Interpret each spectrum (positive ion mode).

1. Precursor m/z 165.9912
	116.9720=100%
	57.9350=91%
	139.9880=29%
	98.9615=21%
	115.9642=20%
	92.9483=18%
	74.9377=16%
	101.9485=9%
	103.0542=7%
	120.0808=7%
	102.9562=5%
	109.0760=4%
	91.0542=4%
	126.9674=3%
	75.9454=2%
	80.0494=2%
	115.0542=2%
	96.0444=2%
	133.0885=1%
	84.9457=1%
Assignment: Reads as inorganic or metal-containing ion. CE 50.

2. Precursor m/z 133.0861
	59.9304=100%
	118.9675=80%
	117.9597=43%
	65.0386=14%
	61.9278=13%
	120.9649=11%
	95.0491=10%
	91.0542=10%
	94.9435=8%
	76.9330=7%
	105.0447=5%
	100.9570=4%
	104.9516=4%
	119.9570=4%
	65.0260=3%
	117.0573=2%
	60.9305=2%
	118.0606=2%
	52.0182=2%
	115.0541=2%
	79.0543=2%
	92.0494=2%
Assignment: Best ion formula, uncertain: C6H13O3+. May be an in-source fragment. Much of the strong signal is not assigned to this ion. CE 60.

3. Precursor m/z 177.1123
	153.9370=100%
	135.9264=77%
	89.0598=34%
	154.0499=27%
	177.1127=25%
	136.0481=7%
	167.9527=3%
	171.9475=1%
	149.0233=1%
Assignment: The ion is C8H17O4+. May be an in-source fragment. Much of the strong signal is not assigned to this ion. CE 15.

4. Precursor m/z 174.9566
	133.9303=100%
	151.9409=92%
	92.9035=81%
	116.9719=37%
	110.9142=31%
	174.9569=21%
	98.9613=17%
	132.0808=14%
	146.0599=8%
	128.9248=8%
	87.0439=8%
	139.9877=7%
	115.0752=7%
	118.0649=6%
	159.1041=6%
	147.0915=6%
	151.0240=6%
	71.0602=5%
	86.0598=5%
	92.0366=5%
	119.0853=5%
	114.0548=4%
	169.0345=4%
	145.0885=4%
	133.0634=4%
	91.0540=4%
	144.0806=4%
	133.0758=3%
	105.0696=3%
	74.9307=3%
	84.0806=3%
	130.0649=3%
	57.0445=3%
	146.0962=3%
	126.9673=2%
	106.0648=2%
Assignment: Reads as inorganic or metal-containing ion. CE 30.

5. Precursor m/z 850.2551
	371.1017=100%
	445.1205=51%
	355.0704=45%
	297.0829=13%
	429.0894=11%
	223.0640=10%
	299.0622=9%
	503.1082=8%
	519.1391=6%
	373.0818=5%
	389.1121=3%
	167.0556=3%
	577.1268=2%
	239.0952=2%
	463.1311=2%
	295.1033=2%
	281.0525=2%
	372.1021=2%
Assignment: Reads as siloxane background ion. CE 10.

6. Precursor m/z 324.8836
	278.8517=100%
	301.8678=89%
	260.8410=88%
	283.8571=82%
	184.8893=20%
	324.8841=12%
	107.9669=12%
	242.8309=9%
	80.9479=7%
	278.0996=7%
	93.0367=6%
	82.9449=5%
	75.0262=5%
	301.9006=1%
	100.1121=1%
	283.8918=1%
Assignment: Reads as inorganic or metal-containing ion. CE 15.

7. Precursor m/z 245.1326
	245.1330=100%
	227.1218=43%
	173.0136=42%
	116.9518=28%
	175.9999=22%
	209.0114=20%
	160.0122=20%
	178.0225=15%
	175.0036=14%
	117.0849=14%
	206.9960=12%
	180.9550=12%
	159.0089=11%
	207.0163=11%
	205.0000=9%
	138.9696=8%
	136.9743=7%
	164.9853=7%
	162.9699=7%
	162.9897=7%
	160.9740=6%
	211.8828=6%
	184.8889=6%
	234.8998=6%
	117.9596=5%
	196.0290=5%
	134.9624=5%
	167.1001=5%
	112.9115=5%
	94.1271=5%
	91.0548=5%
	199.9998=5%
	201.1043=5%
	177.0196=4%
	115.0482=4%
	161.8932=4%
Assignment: Neutral losses: H2O to 227.1218. By mass alone: 91.0548 C7H7+. CE 30.

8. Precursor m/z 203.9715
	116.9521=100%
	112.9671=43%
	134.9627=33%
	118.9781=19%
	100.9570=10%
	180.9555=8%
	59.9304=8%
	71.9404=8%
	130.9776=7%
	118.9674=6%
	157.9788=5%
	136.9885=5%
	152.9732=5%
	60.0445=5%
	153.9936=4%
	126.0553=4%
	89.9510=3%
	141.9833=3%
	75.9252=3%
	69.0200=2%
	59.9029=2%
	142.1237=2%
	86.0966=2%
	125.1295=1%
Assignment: Reads as inorganic or metal-containing ion. CE 30.

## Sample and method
Species named by the depositors: Homo sapiens
Project: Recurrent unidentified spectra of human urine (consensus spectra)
